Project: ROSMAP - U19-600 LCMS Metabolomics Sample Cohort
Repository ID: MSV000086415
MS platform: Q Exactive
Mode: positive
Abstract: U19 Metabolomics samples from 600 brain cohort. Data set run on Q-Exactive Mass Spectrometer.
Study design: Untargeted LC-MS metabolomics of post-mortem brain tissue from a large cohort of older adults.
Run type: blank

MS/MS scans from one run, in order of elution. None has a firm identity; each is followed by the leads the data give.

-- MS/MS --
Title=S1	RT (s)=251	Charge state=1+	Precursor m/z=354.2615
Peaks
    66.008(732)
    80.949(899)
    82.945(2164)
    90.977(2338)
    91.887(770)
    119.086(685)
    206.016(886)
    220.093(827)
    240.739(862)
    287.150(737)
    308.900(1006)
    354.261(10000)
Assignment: Ion formula C18H37NNaO4+; adduct and structure open. This ion alone may not settle the call.

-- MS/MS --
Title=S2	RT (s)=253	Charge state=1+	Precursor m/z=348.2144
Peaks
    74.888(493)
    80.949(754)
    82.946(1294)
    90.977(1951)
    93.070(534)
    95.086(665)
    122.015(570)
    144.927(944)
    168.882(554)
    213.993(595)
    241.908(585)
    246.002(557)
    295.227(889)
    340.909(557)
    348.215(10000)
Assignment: Ion formula probably C18H31NNaO4+. A better scan would help confirm this.

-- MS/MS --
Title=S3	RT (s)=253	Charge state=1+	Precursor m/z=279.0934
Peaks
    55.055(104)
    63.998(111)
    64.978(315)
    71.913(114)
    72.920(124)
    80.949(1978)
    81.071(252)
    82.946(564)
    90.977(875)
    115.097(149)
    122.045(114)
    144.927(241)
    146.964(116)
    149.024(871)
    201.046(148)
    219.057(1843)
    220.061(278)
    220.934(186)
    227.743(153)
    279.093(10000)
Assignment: Ion formula C18H16OP+; adduct and structure open. A better scan would help confirm this.

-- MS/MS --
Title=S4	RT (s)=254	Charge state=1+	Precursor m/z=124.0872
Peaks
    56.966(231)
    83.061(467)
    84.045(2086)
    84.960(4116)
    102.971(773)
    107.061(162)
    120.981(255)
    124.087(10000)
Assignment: Ion formula probably C6H10N3+. A better scan would help confirm this.

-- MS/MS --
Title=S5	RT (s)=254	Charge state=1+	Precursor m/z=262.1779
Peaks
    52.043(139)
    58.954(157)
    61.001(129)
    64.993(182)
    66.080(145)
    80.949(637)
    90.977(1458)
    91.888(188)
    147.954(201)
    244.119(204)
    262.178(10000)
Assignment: Reads as inorganic or metal-containing ion. A better scan would help confirm this. Estimated probability 0.78.

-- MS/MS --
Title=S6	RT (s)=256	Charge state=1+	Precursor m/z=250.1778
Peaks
    52.915(221)
    53.908(214)
    59.050(378) C3H7O+
    67.055(475) C5H7+
    69.071(389) C5H9+
    80.948(1053)
    81.070(676) C6H9+
    90.977(590)
    91.055(370) C7H7+
    93.070(861) C7H9+
    95.086(336) C7H11+
    102.938(249)
    107.086(606) C8H11+
    109.102(427) C8H13+
    117.070(329) C9H9+
    119.086(362) C9H11+
    121.101(644) C9H13+
    131.086(361) C10H11+
    133.101(379) C10H13+
    192.907(335)
    250.178(10000) C13H25NNaO2+ (precursor)
Assignment: Ion formula C13H25NNaO2+; adduct and structure open. This ion alone may not settle the call. Estimated probability 0.98.

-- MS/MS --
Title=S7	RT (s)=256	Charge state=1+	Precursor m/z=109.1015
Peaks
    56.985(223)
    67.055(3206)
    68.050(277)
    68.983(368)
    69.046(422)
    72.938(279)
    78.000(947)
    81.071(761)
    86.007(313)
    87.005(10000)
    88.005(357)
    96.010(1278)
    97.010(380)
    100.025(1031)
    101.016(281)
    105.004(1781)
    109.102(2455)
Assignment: Ion formula C8H13+; adduct and structure open. May be an in-source fragment. Much of the strong signal is not assigned to this ion.

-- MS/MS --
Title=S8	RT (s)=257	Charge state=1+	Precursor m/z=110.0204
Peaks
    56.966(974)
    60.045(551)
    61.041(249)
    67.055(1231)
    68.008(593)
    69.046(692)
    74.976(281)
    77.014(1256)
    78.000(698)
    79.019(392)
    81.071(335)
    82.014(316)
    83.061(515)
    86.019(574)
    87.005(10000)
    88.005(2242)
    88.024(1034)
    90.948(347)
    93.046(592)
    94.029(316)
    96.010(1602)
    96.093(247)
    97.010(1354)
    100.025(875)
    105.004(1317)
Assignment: Probably not a sample metabolite as such: magnesium adduct ion, MgC2H4N3O+. Estimated probability 0.91.

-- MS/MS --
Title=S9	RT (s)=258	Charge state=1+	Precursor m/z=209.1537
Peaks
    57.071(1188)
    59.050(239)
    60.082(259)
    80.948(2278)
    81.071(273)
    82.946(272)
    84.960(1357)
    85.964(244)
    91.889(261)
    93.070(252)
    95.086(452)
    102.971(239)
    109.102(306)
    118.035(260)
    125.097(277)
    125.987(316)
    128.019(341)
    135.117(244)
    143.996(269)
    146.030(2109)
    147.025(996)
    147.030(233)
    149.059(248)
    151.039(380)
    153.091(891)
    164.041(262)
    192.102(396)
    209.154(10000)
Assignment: Ion formula C13H21O2+; adduct and structure open. A better scan would help confirm this.

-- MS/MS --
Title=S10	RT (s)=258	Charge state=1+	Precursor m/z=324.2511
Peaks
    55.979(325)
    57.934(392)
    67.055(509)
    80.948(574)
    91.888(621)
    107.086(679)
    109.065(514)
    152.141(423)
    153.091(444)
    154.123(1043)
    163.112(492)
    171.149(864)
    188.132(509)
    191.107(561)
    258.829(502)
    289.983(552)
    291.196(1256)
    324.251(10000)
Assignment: Ion formula C17H35NNaO3+; adduct and structure open. This ion alone may not settle the call.

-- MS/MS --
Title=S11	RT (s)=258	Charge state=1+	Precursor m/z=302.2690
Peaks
    60.035(267)
    67.055(296)
    81.070(461) C6H9+
    83.086(433) C6H11+
    85.977(297)
    90.977(2054)
    95.086(329)
    97.102(560) C7H13+
    109.102(477) C8H13+
    113.060(10000) C6H9O2+
    168.116(303)
    231.210(326)
    266.777(294)
    280.863(354)
    282.702(345)
    290.359(315)
Assignment: C17H36NO3+; most likely C17H32O3 as [M+NH4]+. No structure assigned. Estimated probability 0.85.

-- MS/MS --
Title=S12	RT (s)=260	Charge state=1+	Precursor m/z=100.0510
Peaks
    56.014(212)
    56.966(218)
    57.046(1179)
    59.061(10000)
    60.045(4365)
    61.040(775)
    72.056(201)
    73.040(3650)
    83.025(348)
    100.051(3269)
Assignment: Mass differences fit HCN to 73.040, HNCO to 57.046. Formula: undetermined. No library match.

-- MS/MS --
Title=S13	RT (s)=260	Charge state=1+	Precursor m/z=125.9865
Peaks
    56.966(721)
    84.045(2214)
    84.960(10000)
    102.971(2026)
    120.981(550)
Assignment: Probably not a sample metabolite as such: calcium adduct ion, CaC3H4NO2+. Estimated probability 0.65.

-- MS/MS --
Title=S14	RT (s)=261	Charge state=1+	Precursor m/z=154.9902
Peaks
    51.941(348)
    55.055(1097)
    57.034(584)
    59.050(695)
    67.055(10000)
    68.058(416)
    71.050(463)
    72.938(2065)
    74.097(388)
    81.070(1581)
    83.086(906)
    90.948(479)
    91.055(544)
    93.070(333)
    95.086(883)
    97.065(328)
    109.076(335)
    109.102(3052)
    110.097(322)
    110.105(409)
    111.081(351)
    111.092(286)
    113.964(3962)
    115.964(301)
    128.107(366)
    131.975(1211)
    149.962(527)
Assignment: Probably not a sample metabolite as such: iron adduct ion, FeC4H7N2O+. Estimated probability 0.94.

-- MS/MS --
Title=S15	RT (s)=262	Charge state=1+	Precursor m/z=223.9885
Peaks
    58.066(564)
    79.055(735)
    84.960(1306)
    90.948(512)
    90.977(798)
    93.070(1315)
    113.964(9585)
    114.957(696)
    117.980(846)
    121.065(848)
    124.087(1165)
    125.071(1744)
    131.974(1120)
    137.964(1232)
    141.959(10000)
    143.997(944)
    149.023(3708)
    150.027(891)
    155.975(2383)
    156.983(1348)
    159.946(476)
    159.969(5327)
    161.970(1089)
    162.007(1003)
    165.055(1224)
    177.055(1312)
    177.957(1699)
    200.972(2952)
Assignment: Reads as inorganic or metal-containing ion. Estimated probability 0.80.

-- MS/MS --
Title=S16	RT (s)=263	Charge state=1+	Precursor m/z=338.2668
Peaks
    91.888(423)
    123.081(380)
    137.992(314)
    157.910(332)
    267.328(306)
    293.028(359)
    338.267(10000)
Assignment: Ion formula C18H37NNaO3+; adduct and structure open. This ion alone may not settle the call.

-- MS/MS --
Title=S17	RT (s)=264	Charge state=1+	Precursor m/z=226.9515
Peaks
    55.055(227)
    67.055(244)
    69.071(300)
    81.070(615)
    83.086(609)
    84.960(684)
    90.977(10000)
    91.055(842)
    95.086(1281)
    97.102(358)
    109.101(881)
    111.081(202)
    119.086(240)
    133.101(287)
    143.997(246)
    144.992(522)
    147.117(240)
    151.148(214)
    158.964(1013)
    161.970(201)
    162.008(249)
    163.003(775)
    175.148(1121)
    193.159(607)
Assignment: Probably not a sample metabolite as such: salt cluster ion, C3H3O6Na4+. Estimated probability 0.97.

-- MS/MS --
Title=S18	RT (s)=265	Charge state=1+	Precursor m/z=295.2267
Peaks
    57.071(3574) C4H9+
    67.055(2620) C5H7+
    69.071(1748) C5H9+
    71.086(1799) C5H11+
    79.055(944) C6H7+
    80.948(1881)
    81.070(3108) C6H9+
    82.946(913)
    83.086(1245) C6H11+
    90.977(10000)
    93.070(1752) C7H9+
    95.086(2416) C7H11+
    99.081(985) C6H11O+
    107.086(1133) C8H11+
    109.102(3521) C8H13+
    119.086(998) C9H11+
    121.101(1755) C9H13+
    123.117(1206) C9H15+
    125.096(1027) C8H13O+
    127.112(2622) C8H15O+
    135.117(2874) C10H15+
    151.112(1581) C10H15O+
    158.964(3909)
    261.221(948)
    277.216(5405) C18H29O2+ (H2O lost)
    278.220(1310)
    279.232(3762)
    295.226(5171) C18H31O3+ (precursor)
Assignment: C18H31O3+; most likely C18H30O3 as [M+H]+. No structure assigned. Estimated probability 0.75.

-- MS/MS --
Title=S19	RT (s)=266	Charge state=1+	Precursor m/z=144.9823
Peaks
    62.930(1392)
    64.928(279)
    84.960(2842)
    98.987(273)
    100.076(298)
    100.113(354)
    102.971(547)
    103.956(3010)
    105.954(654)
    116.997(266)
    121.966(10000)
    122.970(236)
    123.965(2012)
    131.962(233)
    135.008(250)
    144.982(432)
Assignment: Reads as inorganic or metal-containing ion. Estimated probability 0.80.
